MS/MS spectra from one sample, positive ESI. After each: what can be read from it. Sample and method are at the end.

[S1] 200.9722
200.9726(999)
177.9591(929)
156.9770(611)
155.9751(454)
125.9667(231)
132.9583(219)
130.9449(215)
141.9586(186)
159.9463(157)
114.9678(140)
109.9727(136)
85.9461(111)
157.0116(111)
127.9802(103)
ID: Reads as inorganic or metal-containing ion. RT = 608 s

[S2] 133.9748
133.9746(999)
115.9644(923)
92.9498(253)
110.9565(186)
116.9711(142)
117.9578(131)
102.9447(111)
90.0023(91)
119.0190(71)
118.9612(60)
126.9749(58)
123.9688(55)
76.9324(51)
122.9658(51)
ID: Reads as inorganic or metal-containing ion. RT = 615 s

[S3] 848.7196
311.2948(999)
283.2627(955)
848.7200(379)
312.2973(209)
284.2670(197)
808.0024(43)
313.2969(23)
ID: [M+NH4]+ of C48H94O10; a weak lead is CCCCCCCCCCCCCCCCCC(=O)OCCOCCOCCOCCOCCOCCOCCOC(=O)CCCCCCCCCCCCCCC or something close to it. Likely class: Glycerolipids. RT = 602 s.
Peak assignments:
283.2627 = C18H35O2+
311.2948 = C20H39O2+
848.7200 = C48H98NO10+ precursor
Chance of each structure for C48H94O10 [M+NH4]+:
CCCCCCCCCCCCCCCCCC(=O)OCCOCCOCCOCCOCCOCCOCCOC(=O)CCCCCCCCCCCCCCC 0.44
other 0.56

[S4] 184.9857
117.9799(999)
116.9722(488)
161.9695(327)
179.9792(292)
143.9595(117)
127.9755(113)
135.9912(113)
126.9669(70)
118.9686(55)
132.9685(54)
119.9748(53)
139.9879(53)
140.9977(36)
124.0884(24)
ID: Reads as inorganic or metal-containing ion. RT = 612 s

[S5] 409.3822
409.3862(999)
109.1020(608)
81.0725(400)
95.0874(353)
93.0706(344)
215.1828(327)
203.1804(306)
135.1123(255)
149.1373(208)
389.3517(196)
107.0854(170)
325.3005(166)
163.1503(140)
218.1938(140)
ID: Small ions: 135.1123 C5H15N2O2+, 109.1020 C8H13+, 107.0854 C8H11+, 93.0706 C7H9+. RT = 575 s

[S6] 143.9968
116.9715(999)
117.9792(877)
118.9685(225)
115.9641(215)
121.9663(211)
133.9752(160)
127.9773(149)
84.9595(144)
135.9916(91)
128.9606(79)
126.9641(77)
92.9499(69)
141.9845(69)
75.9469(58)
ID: Reads as inorganic or metal-containing ion. RT = 615 s

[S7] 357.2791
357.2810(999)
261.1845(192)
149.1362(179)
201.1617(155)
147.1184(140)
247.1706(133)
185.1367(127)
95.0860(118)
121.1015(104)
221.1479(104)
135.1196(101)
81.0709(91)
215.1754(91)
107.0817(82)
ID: The ion is C24H37O2+. RT = 596 s

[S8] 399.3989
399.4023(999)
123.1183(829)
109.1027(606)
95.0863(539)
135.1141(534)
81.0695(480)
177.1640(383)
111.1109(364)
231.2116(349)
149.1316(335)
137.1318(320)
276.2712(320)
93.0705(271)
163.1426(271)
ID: Small ions: 137.1318 C10H17+, 95.0863 C7H11+, 93.0705 C7H9+, 81.0695 C6H9+. RT = 600 s

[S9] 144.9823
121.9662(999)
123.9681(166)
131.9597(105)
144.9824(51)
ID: Reads as inorganic or metal-containing ion. RT = 597 s

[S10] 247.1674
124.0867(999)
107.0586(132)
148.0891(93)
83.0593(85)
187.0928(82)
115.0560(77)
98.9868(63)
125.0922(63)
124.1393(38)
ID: Ion formula probably C12H19N6+. A better scan would help confirm this. RT = 605 s.
Peak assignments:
124.0867 = C6H10N3+ (loss of C6H9N3)

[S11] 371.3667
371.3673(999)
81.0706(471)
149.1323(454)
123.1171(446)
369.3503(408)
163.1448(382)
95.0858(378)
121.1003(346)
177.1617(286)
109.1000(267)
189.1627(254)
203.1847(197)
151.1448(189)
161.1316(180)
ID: The ion is C27H47+. A better scan would help confirm this. RT = 562 s

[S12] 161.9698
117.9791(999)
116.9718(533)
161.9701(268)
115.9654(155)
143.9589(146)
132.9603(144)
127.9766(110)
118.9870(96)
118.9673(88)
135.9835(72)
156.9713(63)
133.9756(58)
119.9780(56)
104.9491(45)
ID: Reads as inorganic or metal-containing ion. RT = 613 s

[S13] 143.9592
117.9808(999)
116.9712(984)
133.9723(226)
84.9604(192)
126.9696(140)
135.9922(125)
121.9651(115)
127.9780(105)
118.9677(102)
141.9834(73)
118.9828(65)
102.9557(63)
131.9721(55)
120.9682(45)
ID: Reads as inorganic or metal-containing ion. RT = 614 s

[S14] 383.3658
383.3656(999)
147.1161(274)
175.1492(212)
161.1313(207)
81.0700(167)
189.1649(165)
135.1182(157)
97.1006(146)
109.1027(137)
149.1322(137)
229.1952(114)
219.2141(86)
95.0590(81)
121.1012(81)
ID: Ion formula probably C28H47+. RT = 562 s

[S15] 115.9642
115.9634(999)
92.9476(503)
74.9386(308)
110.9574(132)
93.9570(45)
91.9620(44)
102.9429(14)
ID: Reads as inorganic or metal-containing ion. RT = 612 s

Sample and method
Organism: Homo sapiens
Acquired on: maXis
Preparation in this study: Fecal samples extracted with ethanol; C18 reversed-phase UPLC on a Bruker maXis Impact, positive-mode LC-MS/MS.
Study design: Fecal samples from American Gut Project participants, a subset chosen for high or low plant consumption.
Sample: method: C18 RP-UPLC, Bruker maXis Impact, positive mode; material: feces; extract: ethanol
Title: AGP high/low plant consumption subset
Tags: fecal, human
